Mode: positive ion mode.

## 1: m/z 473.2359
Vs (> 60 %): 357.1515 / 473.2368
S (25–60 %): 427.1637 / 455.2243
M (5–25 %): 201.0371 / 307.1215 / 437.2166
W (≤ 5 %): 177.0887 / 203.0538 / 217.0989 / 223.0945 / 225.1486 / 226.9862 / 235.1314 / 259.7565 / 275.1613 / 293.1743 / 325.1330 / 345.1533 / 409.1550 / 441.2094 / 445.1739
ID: Likely formula C21H38O10 ([M+Na]+, ion C21H38NaO10+). Estimated probability 0.87. Eluted at 266 s.
Annotated peaks: 473.2368 = C21H38NaO10+ precursor; 455.2243 = C21H36NaO9+ loss of H2O; 357.1515 = C15H26NaO8+; 275.1613 = C15H24NaO3+; 201.0371 = C6H10NaO6+

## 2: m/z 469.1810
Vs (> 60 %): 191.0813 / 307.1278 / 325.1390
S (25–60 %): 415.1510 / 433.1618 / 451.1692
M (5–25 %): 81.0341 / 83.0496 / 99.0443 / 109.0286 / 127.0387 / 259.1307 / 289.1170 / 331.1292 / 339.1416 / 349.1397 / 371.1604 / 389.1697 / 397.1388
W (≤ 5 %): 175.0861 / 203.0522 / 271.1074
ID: Ion formula probably C21H29N2O10+. Estimated probability 0.85. Eluted at 267 s.
Annotated peaks: 433.1618 = C21H25N2O8+ loss of 2 H2O; 415.1510 = C21H23N2O7+ loss of 3 H2O; 397.1388 = C21H21N2O6+ loss of H8O4; 389.1697 = C20H25N2O6+ loss of CH4O4; 371.1604 = C20H23N2O5+ loss of CH6O5; 349.1397 = C17H21N2O6+; 331.1292 = C17H19N2O5+; 325.1390 = C15H21N2O6+; 307.1278 = C15H19N2O5+; 289.1170 = C12H19NO7+•; 271.1074 = C15H15N2O3+; 191.0813 = C10H11N2O2+; 175.0861 = C10H11N2O+; 127.0387 = C6H7O3+; 109.0286 = C6H5O2+; 99.0443 = C5H7O2+; 83.0496 = C5H7O+; 81.0341 = C5H5O+

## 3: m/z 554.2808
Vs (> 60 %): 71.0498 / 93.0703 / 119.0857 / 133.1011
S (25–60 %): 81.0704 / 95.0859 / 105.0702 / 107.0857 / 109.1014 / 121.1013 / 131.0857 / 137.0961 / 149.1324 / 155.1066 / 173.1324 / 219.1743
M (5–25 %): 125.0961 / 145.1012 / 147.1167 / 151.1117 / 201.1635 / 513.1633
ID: Likely formula C24H40O13 ([M+NH4]+, ion C24H44NO13+). Estimated probability 0.88. Eluted at 269 s.
Annotated peaks: 219.1743 = C15H23O+; 201.1635 = C15H21+; 173.1324 = C13H17+; 155.1066 = C9H15O2+; 151.1117 = C10H15O+; 149.1324 = C11H17+; 147.1167 = C11H15+; 145.1012 = C11H13+; 137.0961 = C9H13O+; 133.1011 = C10H13+; 131.0857 = C10H11+; 125.0961 = C8H13O+; 121.1013 = C9H13+; 119.0857 = C9H11+; 109.1014 = C8H13+; 107.0857 = C8H11+; 105.0702 = C8H9+; 95.0859 = C7H11+; 93.0703 = C7H9+; 81.0704 = C6H9+; 71.0498 = C4H7O+

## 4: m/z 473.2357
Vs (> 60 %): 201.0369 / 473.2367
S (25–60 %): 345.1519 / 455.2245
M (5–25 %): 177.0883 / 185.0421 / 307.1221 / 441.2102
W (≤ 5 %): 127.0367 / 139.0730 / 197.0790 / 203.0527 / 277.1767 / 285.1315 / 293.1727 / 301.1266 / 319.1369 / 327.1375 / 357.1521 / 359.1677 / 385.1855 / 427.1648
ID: Ion formula probably C21H38NaO10+. Estimated probability 0.71. Eluted at 270 s.
Annotated peaks: 473.2367 = C21H38NaO10+ precursor; 455.2245 = C21H36NaO9+ loss of H2O; 441.2102 = C20H34NaO9+ loss of CH4O; 357.1521 = C15H26NaO8+; 345.1519 = C14H26NaO8+; 201.0369 = C6H10NaO6+; 185.0421 = C6H10NaO5+; 177.0883 = C9H14NaO2+

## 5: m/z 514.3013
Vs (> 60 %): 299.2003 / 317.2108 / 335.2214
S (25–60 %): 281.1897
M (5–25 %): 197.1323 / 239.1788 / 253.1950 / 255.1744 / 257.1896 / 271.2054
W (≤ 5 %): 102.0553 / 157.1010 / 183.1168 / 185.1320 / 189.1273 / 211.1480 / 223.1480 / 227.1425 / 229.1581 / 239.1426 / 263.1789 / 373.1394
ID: Likely formula C26H40O9 ([M+NH4]+, ion C26H44NO9+). Estimated probability 0.95. Eluted at 274 s.
Annotated peaks: 335.2214 = C20H31O4+; 317.2108 = C20H29O3+; 281.1897 = C20H25O+; 271.2054 = C19H27O+; 263.1789 = C20H23+; 257.1896 = C18H25O+; 255.1744 = C18H23O+; 253.1950 = C19H25+; 239.1788 = C18H23+; 197.1323 = C15H17+

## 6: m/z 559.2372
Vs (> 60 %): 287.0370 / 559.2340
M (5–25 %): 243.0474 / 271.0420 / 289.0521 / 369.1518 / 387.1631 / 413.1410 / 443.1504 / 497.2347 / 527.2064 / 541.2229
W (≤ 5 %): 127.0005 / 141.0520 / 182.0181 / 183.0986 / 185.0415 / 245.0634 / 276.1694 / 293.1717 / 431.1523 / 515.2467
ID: Ion formula probably C24H40NaO13+. Estimated probability 0.51. Eluted at 275 s.
Annotated peaks: 559.2340 = C24H40NaO13+ precursor; 515.2467 = C23H40NaO11+ loss of CO2; 497.2347 = C23H38NaO10+ loss of CH2O3; 431.1523 = C17H28NaO11+; 413.1410 = C17H26NaO10+; 387.1631 = C16H28NaO9+; 369.1518 = C16H26NaO8+; 293.1717 = C15H26NaO4+; 289.0521 = C9H14NaO9+; 287.0370 = C9H12NaO9+; 271.0420 = C9H12NaO8+; 245.0634 = C8H14NaO7+; 243.0474 = C8H12NaO7+; 185.0415 = C6H10NaO5+; 183.0986 = C8H16NaO3+; 141.0520 = C5H10NaO3+; 127.0005 = C3H4NaO4+

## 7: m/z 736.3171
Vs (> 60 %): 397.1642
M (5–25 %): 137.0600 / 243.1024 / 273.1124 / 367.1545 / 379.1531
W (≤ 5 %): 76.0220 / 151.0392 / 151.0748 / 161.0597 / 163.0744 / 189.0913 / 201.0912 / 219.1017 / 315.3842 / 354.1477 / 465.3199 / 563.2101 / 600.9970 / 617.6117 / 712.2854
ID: Likely formula C36H46O15 ([M+NH4]+, ion C36H50NO15+). This scan alone may not settle the call. Estimated probability 0.87. Eluted at 276 s.
Annotated peaks: 397.1642 = C23H25O6+; 379.1531 = C23H23O5+; 367.1545 = C22H23O5+; 273.1124 = C16H17O4+; 243.1024 = C15H15O3+; 219.1017 = C13H15O3+; 161.0597 = C10H9O2+; 137.0600 = C8H9O2+

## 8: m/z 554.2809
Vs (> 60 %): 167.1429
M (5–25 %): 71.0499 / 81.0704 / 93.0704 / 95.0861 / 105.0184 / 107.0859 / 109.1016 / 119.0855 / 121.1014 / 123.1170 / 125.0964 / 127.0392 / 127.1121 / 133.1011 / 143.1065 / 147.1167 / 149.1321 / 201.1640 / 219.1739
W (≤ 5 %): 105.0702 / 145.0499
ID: Likely formula C24H40O13 ([M+NH4]+, ion C24H44NO13+). Estimated probability 0.85. Eluted at 279 s.
Annotated peaks: 219.1739 = C15H23O+; 201.1640 = C15H21+; 167.1429 = C11H19O+; 149.1321 = C11H17+; 147.1167 = C11H15+; 145.0499 = C6H9O4+; 143.1065 = C8H15O2+; 133.1011 = C10H13+; 127.1121 = C8H15O+; 127.0392 = C6H7O3+; 125.0964 = C8H13O+; 123.1170 = C9H15+; 121.1014 = C9H13+; 119.0855 = C9H11+; 109.1016 = C8H13+; 107.0859 = C8H11+; 105.0702 = C8H9+; 105.0184 = C3H5O4+; 95.0861 = C7H11+; 93.0704 = C7H9+; 81.0704 = C6H9+; 71.0499 = C4H7O+

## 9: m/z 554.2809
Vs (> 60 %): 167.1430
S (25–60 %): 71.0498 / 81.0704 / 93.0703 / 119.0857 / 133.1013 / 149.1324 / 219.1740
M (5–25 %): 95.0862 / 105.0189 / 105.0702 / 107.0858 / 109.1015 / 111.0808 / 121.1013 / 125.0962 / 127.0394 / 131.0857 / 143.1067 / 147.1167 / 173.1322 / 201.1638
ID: Likely formula C24H40O13 ([M+NH4]+, ion C24H44NO13+). Estimated probability 0.88. Eluted at 280 s.
Annotated peaks: 219.1740 = C15H23O+; 201.1638 = C15H21+; 173.1322 = C13H17+; 167.1430 = C11H19O+; 149.1324 = C11H17+; 147.1167 = C11H15+; 143.1067 = C8H15O2+; 133.1013 = C10H13+; 131.0857 = C10H11+; 127.0394 = C6H7O3+; 125.0962 = C8H13O+; 121.1013 = C9H13+; 119.0857 = C9H11+; 111.0808 = C7H11O+; 109.1015 = C8H13+; 107.0858 = C8H11+; 105.0702 = C8H9+; 105.0189 = C3H5O4+; 95.0862 = C7H11+; 93.0703 = C7H9+; 81.0704 = C6H9+; 71.0498 = C4H7O+

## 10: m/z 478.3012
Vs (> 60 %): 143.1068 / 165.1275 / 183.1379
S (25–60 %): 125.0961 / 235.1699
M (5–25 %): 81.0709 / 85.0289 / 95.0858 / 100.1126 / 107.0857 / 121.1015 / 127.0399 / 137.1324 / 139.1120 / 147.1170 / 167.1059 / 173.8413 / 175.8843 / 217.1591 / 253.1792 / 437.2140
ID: Ion formula probably C23H44NO9+. Another ion of the same compound would help confirm this. Estimated probability 0.67. Eluted at 283 s.
Annotated peaks: 253.1792 = C15H25O3+; 235.1699 = C15H23O2+; 217.1591 = C15H21O+; 183.1379 = C11H19O2+; 167.1059 = C10H15O2+; 165.1275 = C11H17O+; 147.1170 = C11H15+; 143.1068 = C8H15O2+; 139.1120 = C9H15O+; 137.1324 = C10H17+; 127.0399 = C6H7O3+; 125.0961 = C8H13O+; 121.1015 = C9H13+; 107.0857 = C8H11+; 100.1126 = C6H14N+; 95.0858 = C7H11+; 85.0289 = C4H5O2+; 81.0709 = C6H9+

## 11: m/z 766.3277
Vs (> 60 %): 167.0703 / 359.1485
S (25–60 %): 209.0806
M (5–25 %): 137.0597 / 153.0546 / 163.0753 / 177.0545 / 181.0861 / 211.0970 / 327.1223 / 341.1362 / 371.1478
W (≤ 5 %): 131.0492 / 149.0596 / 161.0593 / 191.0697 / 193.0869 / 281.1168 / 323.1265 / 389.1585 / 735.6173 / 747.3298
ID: Ion formula probably C37H52NO16+. Estimated probability 0.63. Eluted at 287 s.
Possible structures for C37H48O16 [M+NH4]+ (probability): COc1cc(C(O)C(CO)Oc2c(OC)cc(C3Oc4c(OC)cc(CCCO)cc4C3COC3OC(CO)C(O)C(O)C3O)cc2OC)ccc1O: 0.20; CC=C(C)C(=O)OC1CC(O)(OC(=O)C(C)C)C2(C(=O)OC)COC3CC(C)(C45OC4(C)C4CC5OC5OC=CC54O)C4C(O)(C(=O)OC)OCC14C32: 0.08; CC=C(C)C(=O)OC1CC(OC(C)=O)C2(C(=O)OC)COC3C(=O)C(C)(C45OC4(C)C4CC5OC5OCCC54OC)C4C(OC)(C(=O)OC)OCC14C32: 0.04; other: 0.68
Annotated peaks: 389.1585 = C21H25O7+; 371.1478 = C21H23O6+; 359.1485 = C20H23O6+; 327.1223 = C19H19O5+; 211.0970 = C11H15O4+; 209.0806 = C11H13O4+; 181.0861 = C10H13O3+; 177.0545 = C10H9O3+; 167.0703 = C9H11O3+; 163.0753 = C10H11O2+; 153.0546 = C8H9O3+; 137.0597 = C8H9O2+

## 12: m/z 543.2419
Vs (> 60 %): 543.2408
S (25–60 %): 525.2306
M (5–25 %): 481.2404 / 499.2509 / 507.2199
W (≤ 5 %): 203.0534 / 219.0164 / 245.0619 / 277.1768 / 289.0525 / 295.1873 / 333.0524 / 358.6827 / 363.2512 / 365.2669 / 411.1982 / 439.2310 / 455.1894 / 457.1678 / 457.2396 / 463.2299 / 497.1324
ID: Likely formula C24H40O12 ([M+Na]+, ion C24H40NaO12+). Estimated probability 0.89. Eluted at 289 s.
Annotated peaks: 543.2408 = C24H40NaO12+ precursor; 525.2306 = C24H38NaO11+ loss of H2O; 499.2509 = C23H40NaO10+ loss of CO2; 481.2404 = C23H38NaO9+ loss of CH2O3; 463.2299 = C23H36NaO8+ loss of CH4O4; 457.2396 = C21H38NaO9+ loss of C3H2O3; 457.1678 = C19H30NaO11+ loss of C5H10O; 411.1982 = C19H32NaO8+; 295.1873 = C15H28NaO4+; 289.0525 = C9H14NaO9+; 277.1768 = C15H26NaO3+

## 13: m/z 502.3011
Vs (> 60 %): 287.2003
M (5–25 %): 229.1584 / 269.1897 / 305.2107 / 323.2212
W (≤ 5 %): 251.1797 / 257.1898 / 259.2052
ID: Likely formula C25H40O9 ([M+NH4]+, ion C25H44NO9+). Some main peaks are unassigned, so the spectrum may be mixed. Eluted at 292 s.

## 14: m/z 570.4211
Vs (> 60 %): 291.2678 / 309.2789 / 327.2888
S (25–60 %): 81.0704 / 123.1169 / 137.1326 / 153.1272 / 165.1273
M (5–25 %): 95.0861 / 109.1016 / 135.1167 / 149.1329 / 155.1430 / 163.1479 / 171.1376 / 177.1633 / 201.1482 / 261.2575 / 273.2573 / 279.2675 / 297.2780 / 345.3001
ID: Low-mass fragments fit 165.1273 C11H17O+, 163.1479 C12H19+, 155.1430 C10H19O+, 149.1329 C11H17+, 137.1326 C10H17+, 135.1167 C10H15+, 123.1169 C9H15+, 109.1016 C8H13+, 95.0861 C7H11+, 81.0704 C6H9+. Formula: undetermined. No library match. Eluted at 292 s.

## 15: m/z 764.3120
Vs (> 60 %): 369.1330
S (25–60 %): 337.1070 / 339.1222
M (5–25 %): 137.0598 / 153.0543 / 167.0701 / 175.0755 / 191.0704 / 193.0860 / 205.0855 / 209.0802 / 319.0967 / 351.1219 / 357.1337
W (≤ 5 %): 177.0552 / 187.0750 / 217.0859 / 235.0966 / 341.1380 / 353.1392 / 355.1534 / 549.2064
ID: Likely formula C37H46O16 ([M+NH4]+, ion C37H50NO16+). Estimated probability 0.90. Eluted at 293 s.
Annotated peaks: 369.1330 = C21H21O6+; 357.1337 = C20H21O6+; 351.1219 = C21H19O5+; 341.1380 = C20H21O5+; 339.1222 = C20H19O5+; 337.1070 = C20H17O5+; 319.0967 = C20H15O4+; 209.0802 = C11H13O4+; 205.0855 = C12H13O3+; 193.0860 = C11H13O3+; 191.0704 = C11H11O3+; 175.0755 = C11H11O2+; 167.0701 = C9H11O3+; 153.0543 = C8H9O3+; 137.0598 = C8H9O2+

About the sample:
Species: Helianthus tuberosus
MS platform: Orbitrap Fusion
Setting: botanical garden, adult live plants
Material: leaf
Project: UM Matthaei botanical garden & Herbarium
Tags: Plant peptides
